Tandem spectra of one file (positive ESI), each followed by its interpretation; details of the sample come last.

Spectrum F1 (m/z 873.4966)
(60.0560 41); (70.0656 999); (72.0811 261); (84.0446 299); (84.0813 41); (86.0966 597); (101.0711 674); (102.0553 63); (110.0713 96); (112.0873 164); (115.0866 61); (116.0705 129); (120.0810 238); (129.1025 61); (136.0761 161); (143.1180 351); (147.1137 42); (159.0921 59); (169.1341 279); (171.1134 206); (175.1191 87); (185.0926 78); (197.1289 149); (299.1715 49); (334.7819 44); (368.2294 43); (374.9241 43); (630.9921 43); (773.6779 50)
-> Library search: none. No formula scored well. Fragments with one fitting formula: 171.1134 C8H15N2O2+, 169.1341 C9H17N2O+, 159.0921 C10H11N2+, 143.1180 C7H15N2O+, 136.0761 C8H10NO+, 129.1025 C6H13N2O+, 120.0810 C8H10N+, 116.0705 C5H10NO2+, 115.0866 C5H11N2O+, 112.0873 C5H10N3+, 110.0713 C5H8N3+, 102.0553 C4H8NO2+, 101.0711 C4H9N2O+, 86.0966 C5H12N+, 84.0446 C4H6NO+, 72.0811 C4H10N+, 70.0656 C4H8N+. Often a marker: 136.0761 (tyrosine immonium), 120.0810 (phenylalanine immonium), 86.0966 (leucine or isoleucine immonium); isomers are possible. Elutes at 2.9 min.

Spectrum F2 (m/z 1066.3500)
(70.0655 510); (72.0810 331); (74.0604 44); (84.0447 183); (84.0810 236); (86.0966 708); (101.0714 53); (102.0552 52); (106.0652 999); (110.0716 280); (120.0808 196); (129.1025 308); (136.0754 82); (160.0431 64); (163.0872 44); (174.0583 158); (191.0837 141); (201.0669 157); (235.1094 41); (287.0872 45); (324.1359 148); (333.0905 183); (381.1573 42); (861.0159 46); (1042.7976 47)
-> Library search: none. No formula scored well. Fragments with one fitting formula: 129.1025 C6H13N2O+, 120.0808 C8H10N+, 110.0716 C5H8N3+, 106.0652 C7H8N+, 102.0552 C4H8NO2+, 101.0714 C4H9N2O+, 86.0966 C5H12N+, 84.0810 C5H10N+, 84.0447 C4H6NO+, 72.0810 C4H10N+, 70.0655 C4H8N+. Often a marker: 120.0808 (phenylalanine immonium), 110.0716 (histidine immonium), 86.0966 (leucine or isoleucine immonium); isomers are possible. Elutes at 4.0 min.

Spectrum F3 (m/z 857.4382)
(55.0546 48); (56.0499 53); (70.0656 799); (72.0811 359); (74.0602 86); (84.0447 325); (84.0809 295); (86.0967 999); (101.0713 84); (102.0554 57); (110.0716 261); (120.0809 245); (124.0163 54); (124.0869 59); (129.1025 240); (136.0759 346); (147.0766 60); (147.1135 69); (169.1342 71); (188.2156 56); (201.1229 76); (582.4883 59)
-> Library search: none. No formula scored well. Fragments with one fitting formula: 169.1342 C9H17N2O+, 147.1135 C6H15N2O2+, 147.0766 C5H11N2O3+, 136.0759 C8H10NO+, 129.1025 C6H13N2O+, 124.0869 C6H10N3+, 120.0809 C8H10N+, 110.0716 C5H8N3+, 102.0554 C4H8NO2+, 101.0713 C4H9N2O+, 86.0967 C5H12N+, 84.0809 C5H10N+, 84.0447 C4H6NO+, 74.0602 C3H8NO+, 72.0811 C4H10N+, 70.0656 C4H8N+, 56.0499 C3H6N+. Often a marker: 136.0759 (tyrosine immonium), 120.0809 (phenylalanine immonium), 110.0716 (histidine immonium); isomers are possible. Elutes at 3.1 min.

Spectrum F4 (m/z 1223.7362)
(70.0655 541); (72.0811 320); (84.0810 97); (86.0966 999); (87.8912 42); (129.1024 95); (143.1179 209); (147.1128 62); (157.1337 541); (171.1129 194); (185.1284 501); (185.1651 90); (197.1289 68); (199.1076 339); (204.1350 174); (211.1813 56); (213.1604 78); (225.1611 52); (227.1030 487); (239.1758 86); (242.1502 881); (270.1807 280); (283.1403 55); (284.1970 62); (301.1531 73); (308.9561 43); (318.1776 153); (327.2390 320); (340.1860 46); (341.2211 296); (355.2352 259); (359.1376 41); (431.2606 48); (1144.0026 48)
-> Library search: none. No formula scored well. Fragments with one fitting formula: 171.1129 C8H15N2O2+, 157.1337 C8H17N2O+, 147.1128 C6H15N2O2+, 143.1179 C7H15N2O+, 129.1024 C6H13N2O+, 86.0966 C5H12N+, 84.0810 C5H10N+, 72.0811 C4H10N+, 70.0655 C4H8N+. Often a marker: 86.0966 (leucine or isoleucine immonium), 70.0655 (proline immonium); isomers are possible. Elutes at 3.5 min.

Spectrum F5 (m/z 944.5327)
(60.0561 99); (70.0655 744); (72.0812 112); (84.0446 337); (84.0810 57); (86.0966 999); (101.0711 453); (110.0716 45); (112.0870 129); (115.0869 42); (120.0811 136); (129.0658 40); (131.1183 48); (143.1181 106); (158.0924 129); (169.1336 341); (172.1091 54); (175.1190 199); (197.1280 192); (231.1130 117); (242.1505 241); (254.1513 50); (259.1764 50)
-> Ion formula probably C43H70N13O11+. Confidence 0.69. Elutes at 3.0 min.
Peaks: 259.1764 C11H23N4O3+ | 242.1505 C11H20N3O3+ | 231.1130 C13H15N2O2+ | 197.1280 C10H17N2O2+ | 175.1190 C6H15N4O2+ | 172.1091 C7H14N3O2+ | 169.1336 C9H17N2O+ | 158.0924 C6H12N3O2+ | 143.1181 C7H15N2O+ | 131.1183 C6H15N2O+ | 129.0658 C5H9N2O2+ | 120.0811 C8H10N+ | 115.0869 C5H11N2O+ | 112.0870 C5H10N3+ | 110.0716 C5H8N3+ | 101.0711 C4H9N2O+ | 86.0966 C5H12N+ | 84.0810 C5H10N+ | 84.0446 C4H6NO+ | 72.0812 C4H10N+ | 70.0655 C4H8N+

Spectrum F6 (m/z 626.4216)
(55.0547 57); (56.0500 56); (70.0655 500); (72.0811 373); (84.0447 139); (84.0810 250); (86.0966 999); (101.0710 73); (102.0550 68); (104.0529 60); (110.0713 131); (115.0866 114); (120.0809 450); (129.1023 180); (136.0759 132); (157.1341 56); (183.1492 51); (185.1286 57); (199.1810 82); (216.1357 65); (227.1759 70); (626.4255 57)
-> The ion is C30H56N7O7+. Likely class: Carboxylic acids and derivatives. This scan alone may not settle the call. Confidence 0.94. Elutes at 3.8 min.
Peaks: 626.4255 C30H56N7O7+ (precursor) | 227.1759 C12H23N2O2+ | 199.1810 C11H23N2O+ | 185.1286 C9H17N2O2+ | 183.1492 C10H19N2O+ | 157.1341 C8H17N2O+ | 136.0759 C8H10NO+ | 129.1023 C6H13N2O+ | 120.0809 C8H10N+ | 115.0866 C5H11N2O+ | 110.0713 C5H8N3+ | 102.0550 C4H8NO2+ | 101.0710 C4H9N2O+ | 86.0966 C5H12N+ | 84.0810 C5H10N+ | 84.0447 C4H6NO+ | 72.0811 C4H10N+ | 70.0655 C4H8N+ | 56.0500 C3H6N+ | 55.0547 C4H7+

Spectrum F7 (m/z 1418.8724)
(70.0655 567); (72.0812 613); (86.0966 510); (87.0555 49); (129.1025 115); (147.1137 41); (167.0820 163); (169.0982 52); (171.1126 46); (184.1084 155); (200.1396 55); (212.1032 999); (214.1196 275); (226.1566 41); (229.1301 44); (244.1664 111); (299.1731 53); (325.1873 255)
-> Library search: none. No formula scored well. Fragments with one fitting formula: 167.0820 C8H11N2O2+, 129.1025 C6H13N2O+, 86.0966 C5H12N+, 72.0812 C4H10N+, 70.0655 C4H8N+. Often a marker: 86.0966 (leucine or isoleucine immonium), 70.0655 (proline immonium); isomers are possible. Elutes at 3.8 min.

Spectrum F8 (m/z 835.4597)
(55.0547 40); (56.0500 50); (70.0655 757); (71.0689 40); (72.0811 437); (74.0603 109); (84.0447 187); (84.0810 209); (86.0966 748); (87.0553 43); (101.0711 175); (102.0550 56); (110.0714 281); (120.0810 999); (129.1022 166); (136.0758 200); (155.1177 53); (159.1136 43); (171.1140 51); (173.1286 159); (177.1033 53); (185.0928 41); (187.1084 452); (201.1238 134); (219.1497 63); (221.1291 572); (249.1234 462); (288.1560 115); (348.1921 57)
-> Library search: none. No formula scored well. Fragments with one fitting formula: 173.1286 C8H17N2O2+, 136.0758 C8H10NO+, 129.1022 C6H13N2O+, 120.0810 C8H10N+, 110.0714 C5H8N3+, 102.0550 C4H8NO2+, 101.0711 C4H9N2O+, 86.0966 C5H12N+, 84.0810 C5H10N+, 84.0447 C4H6NO+, 74.0603 C3H8NO+, 72.0811 C4H10N+, 70.0655 C4H8N+. Often a marker: 136.0758 (tyrosine immonium), 120.0810 (phenylalanine immonium), 110.0714 (histidine immonium); isomers are possible. Elutes at 3.1 min.

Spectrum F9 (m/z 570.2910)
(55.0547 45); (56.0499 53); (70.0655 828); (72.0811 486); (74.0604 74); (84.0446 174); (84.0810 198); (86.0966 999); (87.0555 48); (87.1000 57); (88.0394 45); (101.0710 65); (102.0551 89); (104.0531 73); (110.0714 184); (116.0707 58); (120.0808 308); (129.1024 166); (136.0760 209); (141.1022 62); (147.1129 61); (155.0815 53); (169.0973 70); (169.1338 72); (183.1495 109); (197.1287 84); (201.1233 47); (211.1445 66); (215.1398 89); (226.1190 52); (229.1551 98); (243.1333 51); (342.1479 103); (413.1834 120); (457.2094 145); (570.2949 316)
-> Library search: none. No formula scored well. Fragments with one fitting formula: 169.1338 C9H17N2O+, 169.0973 C8H13N2O2+, 155.0815 C7H11N2O2+, 147.1129 C6H15N2O2+, 141.1022 C7H13N2O+, 136.0760 C8H10NO+, 129.1024 C6H13N2O+, 120.0808 C8H10N+, 116.0707 C5H10NO2+, 110.0714 C5H8N3+, 102.0551 C4H8NO2+, 101.0710 C4H9N2O+, 86.0966 C5H12N+, 84.0810 C5H10N+, 84.0446 C4H6NO+, 74.0604 C3H8NO+, 72.0811 C4H10N+, 70.0655 C4H8N+, 56.0499 C3H6N+. Often a marker: 136.0760 (tyrosine immonium), 120.0808 (phenylalanine immonium), 110.0714 (histidine immonium); isomers are possible. Elutes at 3.3 min.

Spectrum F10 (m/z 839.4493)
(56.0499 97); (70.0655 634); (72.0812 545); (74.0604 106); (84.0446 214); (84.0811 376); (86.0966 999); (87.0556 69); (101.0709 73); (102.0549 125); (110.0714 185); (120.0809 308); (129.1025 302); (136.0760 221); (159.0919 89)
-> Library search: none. No formula scored well. Fragments with one fitting formula: 159.0919 C10H11N2+, 136.0760 C8H10NO+, 129.1025 C6H13N2O+, 120.0809 C8H10N+, 110.0714 C5H8N3+, 102.0549 C4H8NO2+, 101.0709 C4H9N2O+, 87.0556 C3H7N2O+, 86.0966 C5H12N+, 84.0811 C5H10N+, 84.0446 C4H6NO+, 74.0604 C3H8NO+, 72.0812 C4H10N+, 70.0655 C4H8N+, 56.0499 C3H6N+. Often a marker: 136.0760 (tyrosine immonium), 120.0809 (phenylalanine immonium), 110.0714 (histidine immonium); isomers are possible. Elutes at 4.0 min.

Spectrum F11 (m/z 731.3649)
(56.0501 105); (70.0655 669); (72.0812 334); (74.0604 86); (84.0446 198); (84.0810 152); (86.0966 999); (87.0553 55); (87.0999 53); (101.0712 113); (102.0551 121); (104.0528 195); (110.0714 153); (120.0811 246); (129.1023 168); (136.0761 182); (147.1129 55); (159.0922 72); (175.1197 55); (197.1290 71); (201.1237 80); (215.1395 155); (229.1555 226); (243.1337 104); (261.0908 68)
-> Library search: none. Tentative formulas, best first: C41H55N4O4S2+ (100% of fragment height). Fragments with one fitting formula: 159.0922 C10H11N2+, 147.1129 C6H15N2O2+, 136.0761 C8H10NO+, 129.1023 C6H13N2O+, 120.0811 C8H10N+, 110.0714 C5H8N3+, 102.0551 C4H8NO2+, 101.0712 C4H9N2O+, 87.0553 C3H7N2O+, 86.0966 C5H12N+, 84.0810 C5H10N+, 84.0446 C4H6NO+, 74.0604 C3H8NO+, 72.0812 C4H10N+, 70.0655 C4H8N+, 56.0501 C3H6N+. Often a marker: 136.0761 (tyrosine immonium), 120.0811 (phenylalanine immonium), 110.0714 (histidine immonium); isomers are possible. Elutes at 3.2 min.

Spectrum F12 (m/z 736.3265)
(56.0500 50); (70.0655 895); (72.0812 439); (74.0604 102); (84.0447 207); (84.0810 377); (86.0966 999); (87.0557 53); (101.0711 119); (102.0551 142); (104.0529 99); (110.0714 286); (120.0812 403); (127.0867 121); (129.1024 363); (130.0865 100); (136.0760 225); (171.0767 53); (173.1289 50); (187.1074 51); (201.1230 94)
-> Likely formula C34H47N7O10 ([M+Na]+, ion C34H47N7NaO10+). Likely class: Polypeptides. This ion alone may not settle the call. Confidence 0.90. Elutes at 3.1 min.
Peaks: 201.1230 C9H17N2O3+ | 187.1074 C8H15N2O3+ | 173.1289 C8H17N2O2+ | 171.0767 C7H11N2O3+ | 136.0760 C8H10NO+ | 130.0865 C6H12NO2+ | 129.1024 C6H13N2O+ | 127.0867 C6H11N2O+ | 120.0812 C8H10N+ | 110.0714 C5H8N3+ | 102.0551 C4H8NO2+ | 101.0711 C4H9N2O+ | 87.0557 C3H7N2O+ | 86.0966 C5H12N+ | 84.0810 C5H10N+ | 84.0447 C4H6NO+ | 74.0604 C3H8NO+ | 72.0812 C4H10N+ | 70.0655 C4H8N+ | 56.0500 C3H6N+

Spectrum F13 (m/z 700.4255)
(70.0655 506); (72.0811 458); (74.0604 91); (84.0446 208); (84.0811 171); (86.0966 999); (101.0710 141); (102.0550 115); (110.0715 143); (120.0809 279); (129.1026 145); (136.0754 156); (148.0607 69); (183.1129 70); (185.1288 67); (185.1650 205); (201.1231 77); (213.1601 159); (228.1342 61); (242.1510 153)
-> The ion is C32H58N7O10+. This scan alone may not settle the call. Confidence 0.90. Elutes at 3.0 min.
Peaks: 242.1510 C11H20N3O3+ | 228.1342 C10H18N3O3+ | 213.1601 C11H21N2O2+ | 201.1231 C9H17N2O3+ | 185.1650 C10H21N2O+ | 185.1288 C9H17N2O2+ | 183.1129 C9H15N2O2+ | 148.0607 C5H10NO4+ | 136.0754 C8H10NO+ | 129.1026 C6H13N2O+ | 120.0809 C8H10N+ | 110.0715 C5H8N3+ | 102.0550 C4H8NO2+ | 101.0710 C4H9N2O+ | 86.0966 C5H12N+ | 84.0811 C5H10N+ | 84.0446 C4H6NO+ | 74.0604 C3H8NO+ | 72.0811 C4H10N+ | 70.0655 C4H8N+

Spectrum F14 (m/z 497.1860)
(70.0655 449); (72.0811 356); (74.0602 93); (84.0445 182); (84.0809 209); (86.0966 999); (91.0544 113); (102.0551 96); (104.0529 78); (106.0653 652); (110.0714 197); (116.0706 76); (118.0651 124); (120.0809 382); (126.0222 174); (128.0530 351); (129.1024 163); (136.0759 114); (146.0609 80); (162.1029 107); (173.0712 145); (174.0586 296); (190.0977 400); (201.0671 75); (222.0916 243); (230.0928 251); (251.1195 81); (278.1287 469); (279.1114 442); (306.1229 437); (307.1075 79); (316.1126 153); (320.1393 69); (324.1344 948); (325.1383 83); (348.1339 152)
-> Ion formula probably C25H29N4O5S+. This ion alone may not settle the call. Confidence 0.85. Elutes at 3.4 min.
Peaks: 348.1339 C20H18N3O3+ | 324.1344 C18H18N3O3+ | 320.1393 C19H18N3O2+ | 306.1229 C18H16N3O2+ | 279.1114 C9H19N4O4S+ | 278.1287 C17H16N3O+ | 230.0928 C12H12N3O2+ | 201.0671 C11H9N2O2+ | 190.0977 C10H12N3O+ | 174.0586 C7H12NO2S+ | 173.0712 C10H9N2O+ | 162.1029 C9H12N3+ | 146.0609 C9H8NO+ | 136.0759 C8H10NO+ | 129.1024 C6H13N2O+ | 128.0530 C6H10NS+ | 126.0222 C2H8NO3S+ | 120.0809 C8H10N+ | 118.0651 C8H8N+ | 116.0706 C5H10NO2+ | 110.0714 C5H8N3+ | 106.0653 C7H8N+ | 104.0529 C4H10NS+ | 102.0551 C4H8NO2+ | 91.0544 C7H7+ | 86.0966 C5H12N+ | 84.0809 C5H10N+ | 84.0445 C4H6NO+ | 74.0602 C3H8NO+ | 72.0811 C4H10N+ | 70.0655 C4H8N+

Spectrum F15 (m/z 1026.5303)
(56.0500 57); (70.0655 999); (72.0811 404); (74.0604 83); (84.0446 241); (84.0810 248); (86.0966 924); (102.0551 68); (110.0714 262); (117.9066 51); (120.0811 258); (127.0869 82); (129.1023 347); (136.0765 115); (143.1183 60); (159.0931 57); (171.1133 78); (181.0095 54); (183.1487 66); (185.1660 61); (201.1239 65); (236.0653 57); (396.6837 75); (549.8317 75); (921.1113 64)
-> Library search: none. No formula scored well. Fragments with one fitting formula: 171.1133 C8H15N2O2+, 143.1183 C7H15N2O+, 136.0765 C8H10NO+, 129.1023 C6H13N2O+, 127.0869 C6H11N2O+, 120.0811 C8H10N+, 110.0714 C5H8N3+, 102.0551 C4H8NO2+, 86.0966 C5H12N+, 84.0810 C5H10N+, 84.0446 C4H6NO+, 74.0604 C3H8NO+, 72.0811 C4H10N+, 70.0655 C4H8N+, 56.0500 C3H6N+. Often a marker: 120.0811 (phenylalanine immonium), 110.0714 (histidine immonium), 86.0966 (leucine or isoleucine immonium); isomers are possible. Elutes at 3.6 min.

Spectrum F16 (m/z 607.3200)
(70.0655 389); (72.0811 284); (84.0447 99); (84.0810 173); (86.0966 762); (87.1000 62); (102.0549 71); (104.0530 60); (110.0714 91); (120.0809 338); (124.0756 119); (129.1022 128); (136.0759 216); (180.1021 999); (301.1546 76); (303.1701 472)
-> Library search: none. No formula scored well. Fragments with one fitting formula: 136.0759 C8H10NO+, 129.1022 C6H13N2O+, 120.0809 C8H10N+, 110.0714 C5H8N3+, 102.0549 C4H8NO2+, 86.0966 C5H12N+, 84.0810 C5H10N+, 84.0447 C4H6NO+, 72.0811 C4H10N+, 70.0655 C4H8N+. Often a marker: 136.0759 (tyrosine immonium), 120.0809 (phenylalanine immonium), 86.0966 (leucine or isoleucine immonium); isomers are possible. Elutes at 4.1 min.

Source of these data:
Sample origin: Mus musculus
Instrument: Q Exactive
Study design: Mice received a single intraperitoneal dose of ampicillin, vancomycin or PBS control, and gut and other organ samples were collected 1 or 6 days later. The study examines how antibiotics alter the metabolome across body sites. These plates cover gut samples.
Material: caecum
Extract: methanol-water (1:1)
Method: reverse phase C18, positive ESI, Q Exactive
Dataset: ABX 3D Mouse Plates 1-16
Accession: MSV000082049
